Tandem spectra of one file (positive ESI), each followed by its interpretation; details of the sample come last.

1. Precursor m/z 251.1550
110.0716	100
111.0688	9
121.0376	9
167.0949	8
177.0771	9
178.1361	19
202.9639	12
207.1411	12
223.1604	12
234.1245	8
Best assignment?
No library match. Formula: undetermined. Precursor loses CO to 223.1604. Eluted at 6.5 min.

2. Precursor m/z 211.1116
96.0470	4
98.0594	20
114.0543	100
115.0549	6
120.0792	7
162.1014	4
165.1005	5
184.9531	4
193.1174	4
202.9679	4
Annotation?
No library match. Formula candidates: C7H19N2O3S+, score 0.46. Eluted at 8.3 min.

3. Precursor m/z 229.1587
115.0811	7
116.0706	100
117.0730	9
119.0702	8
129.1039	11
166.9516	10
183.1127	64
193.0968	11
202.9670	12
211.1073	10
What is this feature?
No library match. Formula: undetermined. Fragments with one fitting formula: 129.1039 C6H13N2O+. Eluted at 8.4 min.

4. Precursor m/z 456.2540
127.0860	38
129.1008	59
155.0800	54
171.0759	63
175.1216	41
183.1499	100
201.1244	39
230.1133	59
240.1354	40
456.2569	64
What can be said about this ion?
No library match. Formula candidates: C22H38N3O5S+, score 0.11. Eluted at 8.4 min.

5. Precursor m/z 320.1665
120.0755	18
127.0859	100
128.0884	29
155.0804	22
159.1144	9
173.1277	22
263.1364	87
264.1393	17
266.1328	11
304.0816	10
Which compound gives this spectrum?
Ion formula probably C13H26N3O4S+. This spectrum alone may not be enough to confirm it. Eluted at 8.7 min.
Peak assignments: 266.1328 C13H20N3OS+ (3 H2O lost); 173.1277 C8H17N2O2+ (C5H9NO2S lost); 159.1144 C7H15N2O2+ (C6H11NO2S lost); 155.0804 C7H11N2O2+ (C6H15NO2S lost); 127.0859 C6H11N2O+ (C7H15NO3S lost); 120.0755 C3H10N3O2+
Ranked candidates for C13H25N3O4S [M+H]+: Met-Leu-Gly, CSCCC(N)C(=O)NC(CC(C)C)C(=O)NCC(=O)O: 6%; Met-Ile-Gly, CCC(C)C(NC(=O)C(N)CCSC)C(=O)NCC(=O)O: 4%; not listed: 90%

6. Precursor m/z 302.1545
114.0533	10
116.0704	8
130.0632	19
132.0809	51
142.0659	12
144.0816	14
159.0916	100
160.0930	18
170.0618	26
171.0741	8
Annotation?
[M+H]+ of C16H19N3O3; probably trp-pro, NC(Cc1c[nH]c2ccccc12)C(=O)N1CCCC1C(=O)O or a near isomer. Eluted at 8.8 min.
Peak assignments: 170.0618 C11H8NO+ (C5H12N2O2 lost); 159.0916 C10H11N2+ (C6H9NO3 lost); 144.0816 C10H10N+ (C6H10N2O3 lost); 142.0659 C10H8N+ (C6H12N2O3 lost); 132.0809 C9H10N+ (C7H10N2O3 lost); 116.0704 C5H10NO2+ (C11H10N2O lost); 114.0533 C5H8NO2+ (C11H12N2O lost)
Ranked candidates for C16H19N3O3 [M+H]+: trp-pro, NC(Cc1c[nH]c2ccccc12)C(=O)N1CCCC1C(=O)O: 80%; not listed: 20%

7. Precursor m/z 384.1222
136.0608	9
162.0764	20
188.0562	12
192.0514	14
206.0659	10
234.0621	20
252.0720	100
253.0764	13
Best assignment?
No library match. Formula candidates: C16H22N3O6S+, score 0.28. Eluted at 9.4 min.

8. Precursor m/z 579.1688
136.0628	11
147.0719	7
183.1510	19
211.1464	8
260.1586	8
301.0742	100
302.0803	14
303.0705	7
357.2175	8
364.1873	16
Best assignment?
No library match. Formula: undetermined. Eluted at 9.6 min.

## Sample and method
Study organism: Colostethus panamansis
Instrument: maXis
Study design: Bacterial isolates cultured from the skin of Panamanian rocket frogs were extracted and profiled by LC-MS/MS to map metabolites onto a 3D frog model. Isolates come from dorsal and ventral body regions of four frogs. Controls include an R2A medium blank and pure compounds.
Run details: setting: dorsal skin; medium: R2A broth; extract: ethyl acetate
Dataset: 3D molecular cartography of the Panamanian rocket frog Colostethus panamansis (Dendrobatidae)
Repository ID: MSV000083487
